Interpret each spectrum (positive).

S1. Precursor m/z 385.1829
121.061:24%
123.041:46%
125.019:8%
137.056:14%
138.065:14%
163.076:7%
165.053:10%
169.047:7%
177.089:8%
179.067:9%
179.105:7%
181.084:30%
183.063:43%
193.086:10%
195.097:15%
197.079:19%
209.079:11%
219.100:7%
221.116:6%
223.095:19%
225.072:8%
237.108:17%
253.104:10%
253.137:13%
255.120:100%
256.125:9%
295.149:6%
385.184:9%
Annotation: Tentative composition C17H30NaO8+. Retention time: 12.7 min.
Fragment ions: 385.184 C17H30NaO8+ (precursor) | 295.149 C14H24NaO5+ | 253.104 C11H18NaO5+ | 225.072 C9H14NaO5+ | 179.105 C11H15O2+ | 169.047 C6H10NaO4+ | 165.053 C9H9O3+ | 121.061 C6H10NaO+

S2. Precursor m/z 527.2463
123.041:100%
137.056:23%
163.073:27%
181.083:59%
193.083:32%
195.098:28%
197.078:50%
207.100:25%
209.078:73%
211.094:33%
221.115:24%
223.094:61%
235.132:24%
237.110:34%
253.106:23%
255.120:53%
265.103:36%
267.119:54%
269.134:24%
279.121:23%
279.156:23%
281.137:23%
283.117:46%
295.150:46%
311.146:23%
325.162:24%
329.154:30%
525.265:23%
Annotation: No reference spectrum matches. Candidate ion formulas, none certain: C24H40NaO11+, score 0.15. Retention time: 12.6 min.

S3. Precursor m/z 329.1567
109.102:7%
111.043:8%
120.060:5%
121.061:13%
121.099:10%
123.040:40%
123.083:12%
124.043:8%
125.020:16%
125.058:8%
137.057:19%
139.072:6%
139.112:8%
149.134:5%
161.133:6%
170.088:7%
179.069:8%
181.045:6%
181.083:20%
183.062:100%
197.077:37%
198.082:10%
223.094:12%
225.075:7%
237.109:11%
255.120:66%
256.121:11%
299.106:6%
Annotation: C14H26NaO7+; most likely C14H26O7 as [M+Na]+. No structure assigned. A better scan would help confirm this. Retention time: 12.4 min.
Fragment ions: 125.058 C7H9O2+ | 125.020 C4H6NaO3+ | 121.061 C6H10NaO+ | 111.043 C6H7O2+

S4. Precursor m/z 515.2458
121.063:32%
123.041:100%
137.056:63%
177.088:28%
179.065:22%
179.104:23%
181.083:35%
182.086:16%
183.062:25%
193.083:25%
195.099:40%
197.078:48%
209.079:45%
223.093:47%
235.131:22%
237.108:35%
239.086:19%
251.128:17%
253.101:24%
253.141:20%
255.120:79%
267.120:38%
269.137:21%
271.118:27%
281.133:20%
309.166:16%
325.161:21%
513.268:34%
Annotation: Tentative composition C21H35N6O9+. This spectrum alone may not be enough to confirm it. Retention time: 12.4 min.
Fragment ions: 325.161 C13H21N6O4+ | 309.166 C13H21N6O3+ | 271.118 C14H15N4O2+ | 269.137 C14H21O5+ | 253.141 C12H19N3O3+• | 253.101 C8H17N2O7+ | 251.128 C15H15N4+ | 235.131 C14H19O3+ | 179.104 C7H11N6+ | 121.063 C6H7N3+•

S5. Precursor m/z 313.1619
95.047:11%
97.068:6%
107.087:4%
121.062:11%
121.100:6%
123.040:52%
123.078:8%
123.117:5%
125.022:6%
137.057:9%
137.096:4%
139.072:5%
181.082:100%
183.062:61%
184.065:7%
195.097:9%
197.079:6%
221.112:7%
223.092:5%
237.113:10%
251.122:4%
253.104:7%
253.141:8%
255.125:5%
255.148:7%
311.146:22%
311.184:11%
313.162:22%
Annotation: C14H26NaO6+; most likely C14H26O6 as [M+Na]+. No structure assigned. Retention time: 12.6 min.
Fragment ions: 313.162 C14H26NaO6+ (precursor) | 253.141 C12H22NaO4+ | 253.104 C11H18NaO5+ | 137.096 C9H13O+ | 121.062 C6H10NaO+ | 95.047 C4H8NaO+

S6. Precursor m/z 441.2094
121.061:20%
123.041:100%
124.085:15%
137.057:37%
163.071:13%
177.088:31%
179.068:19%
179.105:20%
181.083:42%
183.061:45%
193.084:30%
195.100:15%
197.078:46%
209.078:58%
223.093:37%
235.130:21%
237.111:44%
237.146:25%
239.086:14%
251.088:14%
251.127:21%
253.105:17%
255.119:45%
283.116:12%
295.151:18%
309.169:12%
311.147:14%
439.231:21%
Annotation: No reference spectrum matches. Candidate ion formulas, none certain: C20H34NaO9+, score 0.27. Losses from the precursor: C6H10O4 to 295.151. Retention time: 12.5 min.

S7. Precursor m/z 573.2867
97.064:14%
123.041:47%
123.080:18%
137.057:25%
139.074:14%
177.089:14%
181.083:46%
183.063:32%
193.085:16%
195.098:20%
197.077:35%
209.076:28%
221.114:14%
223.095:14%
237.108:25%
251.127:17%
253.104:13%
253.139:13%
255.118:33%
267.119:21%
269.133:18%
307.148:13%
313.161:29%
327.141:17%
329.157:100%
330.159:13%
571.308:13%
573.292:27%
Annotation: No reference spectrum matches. No formula scored well. By mass alone: 97.064 C6H9O+. Retention time: 12.2 min.

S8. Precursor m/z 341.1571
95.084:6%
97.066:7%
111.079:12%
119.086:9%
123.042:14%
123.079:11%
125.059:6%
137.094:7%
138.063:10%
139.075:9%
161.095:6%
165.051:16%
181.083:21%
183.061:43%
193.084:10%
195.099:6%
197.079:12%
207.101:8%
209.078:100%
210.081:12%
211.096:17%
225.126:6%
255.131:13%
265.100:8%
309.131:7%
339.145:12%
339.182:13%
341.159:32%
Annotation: Tentative composition C15H26NaO7+. This ion alone may not settle the call. Retention time: 12.4 min.

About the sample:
Organism listed for the study: Homo sapiens
Mass spectrometer: maXis
Study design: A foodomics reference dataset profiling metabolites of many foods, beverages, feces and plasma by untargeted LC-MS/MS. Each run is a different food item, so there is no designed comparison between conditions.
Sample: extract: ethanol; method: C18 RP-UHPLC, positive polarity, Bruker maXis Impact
Dataset: CIAO C18-LC-MS/MS Positive Polarity
